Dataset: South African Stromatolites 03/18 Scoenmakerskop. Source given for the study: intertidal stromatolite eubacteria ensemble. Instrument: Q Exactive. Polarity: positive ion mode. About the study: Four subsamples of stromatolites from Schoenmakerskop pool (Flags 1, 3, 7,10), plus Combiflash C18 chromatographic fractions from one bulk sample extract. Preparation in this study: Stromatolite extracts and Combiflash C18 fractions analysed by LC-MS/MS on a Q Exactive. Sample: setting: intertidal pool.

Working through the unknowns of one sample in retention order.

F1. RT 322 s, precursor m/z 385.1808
91.0543 25 C7H7+
105.0700 5 C8H9+
121.0649 100 C8H9O+
153.0698 5 C12H9+
183.0802 11 C13H11O+
211.1120 4 C15H15O+
235.1118 6 C17H15O+
247.1122 3
248.1204 4
261.1274 5 C19H17O+
276.1149 7
289.1232 4
367.1697 4 C26H23O2+ loss of H2O
385.1864 12
Result: Tentative composition C26H25O3+.

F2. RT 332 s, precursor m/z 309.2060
81.0703 9 C6H9+
95.0852 4
99.0544 4
109.0646 5 C7H9O+
109.1016 6 C8H13+
111.0441 14 C6H7O2+
137.0598 100 C8H9O2+
149.0960 8 C10H13O+
159.1024 4
161.0964 9 C11H13O+
171.1169 5
175.1129 5
203.1801 11 C15H23+
231.1748 11 C16H23O+ loss of C2H6O3
249.1858 13 C16H25O2+ loss of C2H4O2
277.1801 61 C17H25O3+ loss of CH4O
295.1916 22 C17H27O4+ loss of CH2
Result: Ion C18H29O4+, likely [M+H]+ of C18H28O4; structure open.

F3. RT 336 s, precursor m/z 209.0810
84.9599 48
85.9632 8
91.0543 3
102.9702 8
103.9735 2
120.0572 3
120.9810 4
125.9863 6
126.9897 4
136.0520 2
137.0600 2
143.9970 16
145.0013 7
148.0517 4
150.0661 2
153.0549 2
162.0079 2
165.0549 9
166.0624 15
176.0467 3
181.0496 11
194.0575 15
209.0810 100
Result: Tentative composition C11H13O4+.
